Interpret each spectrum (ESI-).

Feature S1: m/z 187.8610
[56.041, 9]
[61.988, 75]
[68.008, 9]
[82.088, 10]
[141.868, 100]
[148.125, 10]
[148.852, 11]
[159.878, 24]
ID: Likely inorganic or metal-containing ion. A better scan would help confirm this. tR 7.1 min. CE 35.

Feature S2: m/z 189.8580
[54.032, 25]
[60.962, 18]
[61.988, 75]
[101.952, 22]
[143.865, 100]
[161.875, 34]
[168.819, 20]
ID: Likely inorganic or metal-containing ion. A better scan would help confirm this. tR 7.1 min. CE 35.

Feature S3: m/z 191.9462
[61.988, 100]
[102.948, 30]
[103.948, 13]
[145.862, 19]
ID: Likely inorganic or metal-containing ion. tR 7.1 min. CE 35.

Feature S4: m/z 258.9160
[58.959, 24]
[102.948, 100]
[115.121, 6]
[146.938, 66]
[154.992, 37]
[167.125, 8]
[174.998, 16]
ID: Likely inorganic or metal-containing ion. The spectrum may be mixed. tR 7.1 min. CE 35.

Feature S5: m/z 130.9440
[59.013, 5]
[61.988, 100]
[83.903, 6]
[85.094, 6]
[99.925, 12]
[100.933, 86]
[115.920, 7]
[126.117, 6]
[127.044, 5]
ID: Likely inorganic or metal-containing ion. The spectrum may be mixed. tR 7.1 min. CE 35.

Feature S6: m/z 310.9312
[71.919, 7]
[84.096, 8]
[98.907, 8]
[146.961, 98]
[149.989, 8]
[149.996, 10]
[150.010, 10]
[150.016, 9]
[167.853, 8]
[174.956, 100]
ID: Likely inorganic or metal-containing ion. tR 7.1 min. CE 35.

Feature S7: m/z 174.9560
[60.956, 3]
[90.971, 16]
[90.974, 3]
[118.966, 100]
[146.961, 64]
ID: Probably not a sample metabolite as such: calcium adduct ion, CaC3H3O6-. tR 7.1 min. CE 35.

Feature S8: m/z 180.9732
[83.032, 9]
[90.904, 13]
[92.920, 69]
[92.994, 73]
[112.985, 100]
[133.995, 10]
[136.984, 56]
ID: Losses from the precursor: CO2 to 136.984. [M-H+HCOONa]- of C2HF3O2, probably Trifluoroacetic acid, O=C(O)C(F)(F)F. This ion alone may not settle the call. tR 7.1 min. CE 35.

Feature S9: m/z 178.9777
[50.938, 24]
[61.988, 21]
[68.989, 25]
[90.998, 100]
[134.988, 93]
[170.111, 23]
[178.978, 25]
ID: Likely inorganic or metal-containing ion. A better scan would help confirm this. tR 7.1 min. CE 35.

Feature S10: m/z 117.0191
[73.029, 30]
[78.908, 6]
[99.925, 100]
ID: Best ion formula, uncertain: C4H5O4-. A better scan would help confirm this. The spectrum may be mixed. tR 7.1 min. CE 35.

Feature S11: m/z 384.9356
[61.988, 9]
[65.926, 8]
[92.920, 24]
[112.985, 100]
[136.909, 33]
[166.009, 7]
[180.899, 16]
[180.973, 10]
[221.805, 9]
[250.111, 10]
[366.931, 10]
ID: Likely inorganic or metal-containing ion. tR 7.1 min. CE 35.

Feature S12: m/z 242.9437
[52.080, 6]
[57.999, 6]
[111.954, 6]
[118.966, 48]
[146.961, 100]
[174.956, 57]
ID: Likely inorganic or metal-containing ion. A better scan would help confirm this. tR 7.1 min. CE 35.

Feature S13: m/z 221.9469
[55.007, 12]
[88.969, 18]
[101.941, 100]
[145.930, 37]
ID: Likely metal adduct ion. tR 7.1 min. CE 35.

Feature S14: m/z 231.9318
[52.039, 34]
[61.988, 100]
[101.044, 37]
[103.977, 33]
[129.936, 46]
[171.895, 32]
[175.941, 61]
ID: Likely inorganic or metal-containing ion. A better scan would help confirm this. tR 7.1 min. CE 35.

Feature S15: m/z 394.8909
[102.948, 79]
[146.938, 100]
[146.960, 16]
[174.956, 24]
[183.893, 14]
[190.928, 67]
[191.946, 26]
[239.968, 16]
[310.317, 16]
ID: Likely inorganic or metal-containing ion. tR 7.1 min. CE 35.

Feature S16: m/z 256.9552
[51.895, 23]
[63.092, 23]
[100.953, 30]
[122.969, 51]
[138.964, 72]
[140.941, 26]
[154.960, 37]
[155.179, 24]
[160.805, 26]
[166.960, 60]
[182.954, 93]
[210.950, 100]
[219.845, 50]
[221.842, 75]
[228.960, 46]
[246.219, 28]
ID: Likely inorganic or metal-containing ion. tR 7.1 min. CE 35.

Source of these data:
Organism: Vibrio cholerae
Instrument: Thermo Fusion Orbitrap
Genotype: wild type
Strain: N16961 background
Method: rp neg
Material: bacterial cells
Run details: sample source: Bacterial origin
Project: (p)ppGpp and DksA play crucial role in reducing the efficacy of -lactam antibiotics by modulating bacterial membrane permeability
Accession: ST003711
